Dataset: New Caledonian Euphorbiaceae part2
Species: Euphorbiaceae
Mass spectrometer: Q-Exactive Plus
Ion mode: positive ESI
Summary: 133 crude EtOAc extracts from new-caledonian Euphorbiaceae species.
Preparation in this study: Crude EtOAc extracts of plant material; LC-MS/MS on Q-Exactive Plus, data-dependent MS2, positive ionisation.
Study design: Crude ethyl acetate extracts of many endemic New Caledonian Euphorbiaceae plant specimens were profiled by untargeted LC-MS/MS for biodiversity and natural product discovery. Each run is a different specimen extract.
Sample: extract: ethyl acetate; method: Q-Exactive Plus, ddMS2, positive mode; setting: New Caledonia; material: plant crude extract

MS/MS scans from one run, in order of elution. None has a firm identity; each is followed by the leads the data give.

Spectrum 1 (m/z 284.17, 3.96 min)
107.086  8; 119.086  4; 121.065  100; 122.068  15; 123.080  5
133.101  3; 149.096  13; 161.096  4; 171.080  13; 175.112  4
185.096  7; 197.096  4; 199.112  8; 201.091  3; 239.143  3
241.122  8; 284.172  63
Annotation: Small ions: 107.086 C8H11+. Formula: undetermined. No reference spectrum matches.

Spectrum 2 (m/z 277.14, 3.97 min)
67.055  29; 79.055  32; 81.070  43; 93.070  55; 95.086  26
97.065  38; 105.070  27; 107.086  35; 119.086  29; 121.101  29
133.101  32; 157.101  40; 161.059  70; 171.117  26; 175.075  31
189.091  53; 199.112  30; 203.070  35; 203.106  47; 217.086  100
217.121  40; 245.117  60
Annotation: Small ions: 133.101 C10H13+, 119.086 C9H11+, 107.086 C8H11+, 105.070 C8H9+, 95.086 C7H11+, 93.070 C7H9+, 81.070 C6H9+, 79.055 C6H7+, 67.055 C5H7+. Formula: undetermined. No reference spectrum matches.

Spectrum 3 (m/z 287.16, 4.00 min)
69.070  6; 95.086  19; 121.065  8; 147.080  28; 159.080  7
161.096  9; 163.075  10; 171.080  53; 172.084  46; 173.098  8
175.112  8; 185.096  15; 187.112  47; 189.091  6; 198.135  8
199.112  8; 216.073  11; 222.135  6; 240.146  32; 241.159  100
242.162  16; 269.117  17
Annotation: Small ions: 95.086 C7H11+, 69.070 C5H9+. Formula: undetermined. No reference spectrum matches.

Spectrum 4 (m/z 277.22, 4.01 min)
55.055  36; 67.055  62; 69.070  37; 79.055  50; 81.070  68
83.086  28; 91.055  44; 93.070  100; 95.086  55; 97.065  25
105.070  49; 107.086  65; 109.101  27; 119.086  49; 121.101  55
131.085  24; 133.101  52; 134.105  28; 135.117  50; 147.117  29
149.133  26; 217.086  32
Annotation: Small ions: 69.070 C5H9+, 67.055 C5H7+, 55.055 C4H7+. Formula: undetermined. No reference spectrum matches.

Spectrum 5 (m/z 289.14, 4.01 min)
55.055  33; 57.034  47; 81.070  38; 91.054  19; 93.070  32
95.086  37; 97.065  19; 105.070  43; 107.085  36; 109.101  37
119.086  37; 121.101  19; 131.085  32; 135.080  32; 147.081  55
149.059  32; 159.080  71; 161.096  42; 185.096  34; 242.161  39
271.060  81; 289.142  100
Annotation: Small ions: 131.085 C10H11+, 119.086 C9H11+, 109.101 C8H13+, 107.085 C8H11+, 105.070 C8H9+, 95.086 C7H11+, 93.070 C7H9+, 91.054 C7H7+, 81.070 C6H9+, 57.034 C3H5O+, 55.055 C4H7+. Formula: undetermined. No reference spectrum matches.

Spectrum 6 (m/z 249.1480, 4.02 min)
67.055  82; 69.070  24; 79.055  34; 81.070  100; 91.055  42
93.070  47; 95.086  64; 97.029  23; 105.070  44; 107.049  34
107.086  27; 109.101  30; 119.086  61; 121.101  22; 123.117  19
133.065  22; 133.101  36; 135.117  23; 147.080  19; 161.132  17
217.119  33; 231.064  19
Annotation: Small ions: 161.132 C12H17+, 135.117 C10H15+, 133.101 C10H13+, 123.117 C9H15+, 119.086 C9H11+, 109.101 C8H13+, 107.086 C8H11+, 105.070 C8H9+, 95.086 C7H11+, 93.070 C7H9+, 91.055 C7H7+, 81.070 C6H9+, 79.055 C6H7+, 69.070 C5H9+, 67.055 C5H7+. Formula: undetermined. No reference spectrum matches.

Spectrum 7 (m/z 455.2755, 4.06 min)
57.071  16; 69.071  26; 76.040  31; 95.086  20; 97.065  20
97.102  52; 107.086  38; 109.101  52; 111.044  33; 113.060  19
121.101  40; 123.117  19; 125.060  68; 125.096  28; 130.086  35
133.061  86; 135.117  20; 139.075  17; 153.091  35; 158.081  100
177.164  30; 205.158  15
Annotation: Small ions: 135.117 C10H15+, 123.117 C9H15+, 109.101 C8H13+, 107.086 C8H11+, 97.102 C7H13+, 95.086 C7H11+, 76.040 C2H6NO2+, 69.071 C5H9+, 57.071 C4H9+. Formula: undetermined. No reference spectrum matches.

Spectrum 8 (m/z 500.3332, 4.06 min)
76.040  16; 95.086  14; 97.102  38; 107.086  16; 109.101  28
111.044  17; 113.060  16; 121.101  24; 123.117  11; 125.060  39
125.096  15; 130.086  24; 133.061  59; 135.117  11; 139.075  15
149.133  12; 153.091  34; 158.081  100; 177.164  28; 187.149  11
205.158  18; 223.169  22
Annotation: Small ions: 149.133 C11H17+, 135.117 C10H15+, 123.117 C9H15+, 109.101 C8H13+, 107.086 C8H11+, 97.102 C7H13+, 95.086 C7H11+, 76.040 C2H6NO2+. Formula: undetermined. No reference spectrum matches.

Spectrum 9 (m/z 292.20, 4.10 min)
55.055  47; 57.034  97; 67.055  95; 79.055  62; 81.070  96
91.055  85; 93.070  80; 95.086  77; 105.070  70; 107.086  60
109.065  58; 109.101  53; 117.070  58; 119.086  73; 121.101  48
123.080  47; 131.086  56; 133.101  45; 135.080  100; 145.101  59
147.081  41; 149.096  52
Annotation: Small ions: 133.101 C10H13+, 131.086 C10H11+, 109.101 C8H13+, 107.086 C8H11+, 95.086 C7H11+, 93.070 C7H9+, 91.055 C7H7+, 81.070 C6H9+, 79.055 C6H7+, 67.055 C5H7+, 57.034 C3H5O+, 55.055 C4H7+. Formula: undetermined. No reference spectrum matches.

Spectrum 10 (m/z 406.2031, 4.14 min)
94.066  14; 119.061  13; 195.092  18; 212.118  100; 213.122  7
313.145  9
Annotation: Small ions: 119.061 C7H7N2+, 94.066 C6H8N+. Formula: undetermined. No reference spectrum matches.

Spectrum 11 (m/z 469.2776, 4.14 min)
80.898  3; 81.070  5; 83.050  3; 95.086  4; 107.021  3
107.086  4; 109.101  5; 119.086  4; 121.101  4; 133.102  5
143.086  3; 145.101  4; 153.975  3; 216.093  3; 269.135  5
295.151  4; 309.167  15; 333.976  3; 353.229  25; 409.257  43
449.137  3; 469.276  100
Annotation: Small ions: 145.101 C11H13+, 143.086 C11H11+, 133.102 C10H13+, 119.086 C9H11+, 109.101 C8H13+, 107.086 C8H11+, 95.086 C7H11+, 83.050 C5H7O+, 81.070 C6H9+. Formula: undetermined. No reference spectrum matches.

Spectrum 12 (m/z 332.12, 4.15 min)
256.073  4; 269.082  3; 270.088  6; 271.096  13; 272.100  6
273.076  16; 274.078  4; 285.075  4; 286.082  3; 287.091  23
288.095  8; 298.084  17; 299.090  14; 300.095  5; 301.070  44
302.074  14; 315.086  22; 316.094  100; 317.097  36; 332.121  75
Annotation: Ion C18H19O6+, likely [M+H]+ of C18H18O6; structure open. The selected precursor is its M+1 isotope peak.

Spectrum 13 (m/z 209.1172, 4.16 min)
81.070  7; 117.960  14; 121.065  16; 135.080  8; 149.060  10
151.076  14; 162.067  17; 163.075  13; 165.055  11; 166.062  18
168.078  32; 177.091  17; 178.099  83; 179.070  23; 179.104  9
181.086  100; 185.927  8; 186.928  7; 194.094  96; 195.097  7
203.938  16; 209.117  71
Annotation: Small ions: 81.070 C6H9+. Formula: undetermined. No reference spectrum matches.

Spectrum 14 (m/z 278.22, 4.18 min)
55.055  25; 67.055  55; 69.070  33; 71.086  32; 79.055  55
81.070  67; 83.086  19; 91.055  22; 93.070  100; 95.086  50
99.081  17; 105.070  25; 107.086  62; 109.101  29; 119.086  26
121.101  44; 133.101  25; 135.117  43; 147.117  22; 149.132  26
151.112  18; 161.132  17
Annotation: Best ion formula, uncertain: C18H29O2+. The selected precursor is its M+1 isotope peak.

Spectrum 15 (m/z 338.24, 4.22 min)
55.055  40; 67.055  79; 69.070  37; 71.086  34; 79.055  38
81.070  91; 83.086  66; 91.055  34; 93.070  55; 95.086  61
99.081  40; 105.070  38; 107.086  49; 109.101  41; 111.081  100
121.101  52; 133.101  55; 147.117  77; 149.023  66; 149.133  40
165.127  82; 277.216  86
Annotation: Small ions: 133.101 C10H13+, 109.101 C8H13+, 107.086 C8H11+, 105.070 C8H9+, 95.086 C7H11+, 93.070 C7H9+, 91.055 C7H7+, 83.086 C6H11+, 81.070 C6H9+, 79.055 C6H7+, 71.086 C5H11+, 69.070 C5H9+, 67.055 C5H7+, 55.055 C4H7+. Formula: undetermined. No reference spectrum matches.

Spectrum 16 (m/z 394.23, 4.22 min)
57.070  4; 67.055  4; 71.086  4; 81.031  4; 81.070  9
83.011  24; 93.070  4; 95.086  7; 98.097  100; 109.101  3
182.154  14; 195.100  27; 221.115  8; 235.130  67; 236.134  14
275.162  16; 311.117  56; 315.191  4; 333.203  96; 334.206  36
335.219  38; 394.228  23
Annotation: Best ion formula, uncertain: C20H34NaO6+. The selected precursor is its M+1 isotope peak.

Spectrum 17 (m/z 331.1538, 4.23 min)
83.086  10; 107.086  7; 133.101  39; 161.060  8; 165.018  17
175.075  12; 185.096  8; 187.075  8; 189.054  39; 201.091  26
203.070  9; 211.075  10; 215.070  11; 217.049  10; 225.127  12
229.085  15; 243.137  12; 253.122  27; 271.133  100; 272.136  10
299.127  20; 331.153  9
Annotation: Small ions: 133.101 C10H13+, 107.086 C8H11+, 83.086 C6H11+. Formula: undetermined. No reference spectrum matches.

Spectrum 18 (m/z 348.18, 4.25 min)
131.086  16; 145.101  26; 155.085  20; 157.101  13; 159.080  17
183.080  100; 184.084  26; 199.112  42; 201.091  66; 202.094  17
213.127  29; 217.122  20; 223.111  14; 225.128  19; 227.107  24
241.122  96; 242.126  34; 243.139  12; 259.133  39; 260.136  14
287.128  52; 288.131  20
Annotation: Small ions: 157.101 C12H13+, 155.085 C12H11+, 145.101 C11H13+, 131.086 C10H11+. Formula: undetermined. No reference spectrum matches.

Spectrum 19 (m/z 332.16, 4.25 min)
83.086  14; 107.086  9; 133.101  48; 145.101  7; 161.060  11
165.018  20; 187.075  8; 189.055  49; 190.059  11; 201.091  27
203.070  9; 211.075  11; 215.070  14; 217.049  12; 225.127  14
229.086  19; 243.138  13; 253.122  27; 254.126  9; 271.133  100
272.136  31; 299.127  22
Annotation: Small ions: 145.101 C11H13+, 133.101 C10H13+, 107.086 C8H11+, 83.086 C6H11+. Formula: undetermined. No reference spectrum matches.

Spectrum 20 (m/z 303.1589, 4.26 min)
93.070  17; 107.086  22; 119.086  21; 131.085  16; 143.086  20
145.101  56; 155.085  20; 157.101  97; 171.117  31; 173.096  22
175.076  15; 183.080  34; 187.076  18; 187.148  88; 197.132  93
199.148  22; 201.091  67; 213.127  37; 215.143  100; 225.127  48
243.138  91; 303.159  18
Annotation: Small ions: 171.117 C13H15+, 157.101 C12H13+, 155.085 C12H11+, 145.101 C11H13+, 143.086 C11H11+, 131.085 C10H11+, 119.086 C9H11+, 107.086 C8H11+, 93.070 C7H9+. Formula: undetermined. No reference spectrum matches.

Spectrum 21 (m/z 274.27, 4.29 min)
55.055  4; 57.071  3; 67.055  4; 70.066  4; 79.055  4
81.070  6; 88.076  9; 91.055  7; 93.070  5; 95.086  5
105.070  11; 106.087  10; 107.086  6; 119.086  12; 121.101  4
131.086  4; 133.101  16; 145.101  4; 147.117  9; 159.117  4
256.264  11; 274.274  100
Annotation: Small ions: 70.066 C4H8N+, 67.055 C5H7+, 57.071 C4H9+, 55.055 C4H7+. Formula: undetermined. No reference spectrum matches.

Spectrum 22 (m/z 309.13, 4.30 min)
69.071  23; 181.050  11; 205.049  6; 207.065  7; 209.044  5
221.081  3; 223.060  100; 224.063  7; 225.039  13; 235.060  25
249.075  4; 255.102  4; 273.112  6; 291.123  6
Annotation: Small ions: 69.071 C5H9+. Formula: undetermined. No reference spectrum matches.
